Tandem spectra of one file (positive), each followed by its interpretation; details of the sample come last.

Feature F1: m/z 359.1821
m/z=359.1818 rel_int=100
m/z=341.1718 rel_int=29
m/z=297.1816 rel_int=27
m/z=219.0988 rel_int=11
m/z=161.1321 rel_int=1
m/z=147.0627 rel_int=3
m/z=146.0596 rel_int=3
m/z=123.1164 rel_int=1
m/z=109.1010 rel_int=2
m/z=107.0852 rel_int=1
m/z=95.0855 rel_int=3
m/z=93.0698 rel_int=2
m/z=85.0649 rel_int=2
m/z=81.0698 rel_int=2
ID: Tentative composition C19H28NaO5+. Estimated probability 0.69. tR 3.4 min.
Assigned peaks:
81.0698 = C6H9+
85.0649 = C5H9O+
93.0698 = C7H9+
95.0855 = C7H11+
107.0852 = C8H11+
109.1010 = C8H13+
123.1164 = C9H15+
161.1321 = C12H17+ (C7H11NaO5 lost)
219.0988 = C11H16NaO3+ (C8H12O2 lost)
297.1816 = C18H26NaO2+ (CH2O3 lost)
341.1718 = C19H26NaO4+ (H2O lost)
359.1818 = C19H28NaO5+ (precursor)

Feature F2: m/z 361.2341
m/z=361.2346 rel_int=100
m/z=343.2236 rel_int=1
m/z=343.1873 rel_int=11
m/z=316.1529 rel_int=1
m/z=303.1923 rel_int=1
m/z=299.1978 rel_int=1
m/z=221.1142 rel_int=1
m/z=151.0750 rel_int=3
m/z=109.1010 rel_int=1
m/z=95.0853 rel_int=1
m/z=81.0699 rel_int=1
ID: Tentative composition C20H34NaO4+. tR 3.7 min.

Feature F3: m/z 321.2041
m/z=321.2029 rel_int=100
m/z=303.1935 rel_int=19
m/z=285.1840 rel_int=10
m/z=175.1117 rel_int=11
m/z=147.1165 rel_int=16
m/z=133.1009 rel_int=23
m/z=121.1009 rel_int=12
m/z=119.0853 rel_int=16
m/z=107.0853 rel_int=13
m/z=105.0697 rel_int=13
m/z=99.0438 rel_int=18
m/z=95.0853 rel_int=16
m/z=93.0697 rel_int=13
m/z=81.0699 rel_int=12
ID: Mass differences fit H2O to 303.1935, 2 H2O to 285.1840. Fragments with one fitting formula: 147.1165 C11H15+, 133.1009 C10H13+, 121.1009 C9H13+, 119.0853 C9H11+, 107.0853 C8H11+, 105.0697 C8H9+, 99.0438 C5H7O2+, 95.0853 C7H11+, 93.0697 C7H9+, 81.0699 C6H9+. Formula: undetermined. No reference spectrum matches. tR 3.7 min.

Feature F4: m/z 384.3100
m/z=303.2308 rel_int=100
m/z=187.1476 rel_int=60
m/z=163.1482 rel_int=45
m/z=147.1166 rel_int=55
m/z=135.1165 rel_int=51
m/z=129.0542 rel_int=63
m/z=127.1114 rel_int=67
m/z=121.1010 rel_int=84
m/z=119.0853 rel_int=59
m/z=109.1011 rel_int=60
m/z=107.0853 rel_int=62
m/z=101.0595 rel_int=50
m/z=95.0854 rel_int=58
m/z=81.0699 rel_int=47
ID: Likely formula C22H38O4 ([M+NH4]+, ion C22H42NO4+). Estimated probability 0.72. tR 4.0 min.
Assigned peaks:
81.0699 = C6H9+
95.0854 = C7H11+
101.0595 = C5H9O2+
107.0853 = C8H11+
109.1011 = C8H13+
119.0853 = C9H11+
121.1010 = C9H13+
127.1114 = C8H15O+
129.0542 = C6H9O3+
135.1165 = C10H15+
147.1166 = C11H15+
163.1482 = C12H19+
187.1476 = C14H19+ (C8H23NO4 lost)
303.2308 = C20H31O2+ (C2H11NO2 lost)

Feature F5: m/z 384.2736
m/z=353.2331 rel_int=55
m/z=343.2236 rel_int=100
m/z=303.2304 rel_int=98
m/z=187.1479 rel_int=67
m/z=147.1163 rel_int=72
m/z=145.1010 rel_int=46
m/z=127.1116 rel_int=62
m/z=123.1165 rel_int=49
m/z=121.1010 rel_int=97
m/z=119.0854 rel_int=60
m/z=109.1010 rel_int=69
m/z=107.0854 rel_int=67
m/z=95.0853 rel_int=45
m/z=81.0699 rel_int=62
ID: Tentative composition C21H38NO5+. Estimated probability 0.89. tR 4.0 min.
Assigned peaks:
81.0699 = C6H9+
95.0853 = C7H11+
107.0854 = C8H11+
109.1010 = C8H13+
119.0854 = C9H11+
121.1010 = C9H13+
123.1165 = C9H15+
127.1116 = C8H15O+
145.1010 = C11H13+
147.1163 = C11H15+
187.1479 = C14H19+ (C7H19NO5 lost)
303.2304 = C20H31O2+ (CH7NO3 lost)

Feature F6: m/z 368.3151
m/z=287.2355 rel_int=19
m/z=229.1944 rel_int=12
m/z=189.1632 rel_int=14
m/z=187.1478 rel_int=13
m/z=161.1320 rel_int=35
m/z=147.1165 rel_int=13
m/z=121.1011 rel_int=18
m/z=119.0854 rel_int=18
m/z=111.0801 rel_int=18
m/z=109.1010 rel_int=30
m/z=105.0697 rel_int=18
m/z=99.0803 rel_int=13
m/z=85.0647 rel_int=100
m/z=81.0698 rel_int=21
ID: Tentative composition C22H42NO3+. The call may need more than this one scan. Estimated probability 0.60. tR 4.6 min.
Assigned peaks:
81.0698 = C6H9+
85.0647 = C5H9O+
99.0803 = C6H11O+
105.0697 = C8H9+
109.1010 = C8H13+
111.0801 = C7H11O+
119.0854 = C9H11+
121.1011 = C9H13+
147.1165 = C11H15+
161.1320 = C12H17+
187.1478 = C14H19+ (C8H23NO3 lost)
189.1632 = C14H21+ (C8H21NO3 lost)
287.2355 = C20H31O+ (C2H11NO2 lost)

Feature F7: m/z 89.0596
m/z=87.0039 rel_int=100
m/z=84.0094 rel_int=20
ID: Tentative composition C4H9O2+. Possibly formed in the source. tR 4.9 min.

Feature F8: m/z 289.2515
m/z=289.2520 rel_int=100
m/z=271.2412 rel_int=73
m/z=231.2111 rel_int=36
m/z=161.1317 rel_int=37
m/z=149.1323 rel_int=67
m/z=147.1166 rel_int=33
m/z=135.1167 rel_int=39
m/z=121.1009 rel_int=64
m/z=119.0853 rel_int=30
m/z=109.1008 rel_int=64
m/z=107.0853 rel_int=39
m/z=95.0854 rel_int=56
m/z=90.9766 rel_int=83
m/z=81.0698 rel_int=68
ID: The ion is C20H33O+. Estimated probability 1.00. tR 5.2 min.
Assigned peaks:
81.0698 = C6H9+
95.0854 = C7H11+ (C13H22O lost)
107.0853 = C8H11+ (C12H22O lost)
109.1008 = C8H13+ (C12H20O lost)
119.0853 = C9H11+ (C11H22O lost)
121.1009 = C9H13+ (C11H20O lost)
135.1167 = C10H15+ (C10H18O lost)
147.1166 = C11H15+ (C9H18O lost)
149.1323 = C11H17+ (C9H16O lost)
161.1317 = C12H17+ (C8H16O lost)
231.2111 = C17H27+ (C3H6O lost)
271.2412 = C20H31+ (H2O lost)
289.2520 = C20H33O+ (precursor)

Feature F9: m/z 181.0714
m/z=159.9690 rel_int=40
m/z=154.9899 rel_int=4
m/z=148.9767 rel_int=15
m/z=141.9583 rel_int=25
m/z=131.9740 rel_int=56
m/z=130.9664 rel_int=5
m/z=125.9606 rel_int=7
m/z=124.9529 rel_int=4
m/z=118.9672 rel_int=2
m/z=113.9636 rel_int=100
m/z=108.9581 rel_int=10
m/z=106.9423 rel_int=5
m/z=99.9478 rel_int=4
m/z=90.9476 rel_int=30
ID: Tentative composition C7H9N4O2+. The call may need more than this one scan. Some main peaks are unassigned, so the spectrum may be mixed. tR 6.1 min.

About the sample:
Mass spectrometer: Q Exactive
Extract: methanol-water (1:1)
Run type: standard
Material: tobacco stain extract
Method: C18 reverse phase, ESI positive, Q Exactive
Study: phase2 1000 teeth
MassIVE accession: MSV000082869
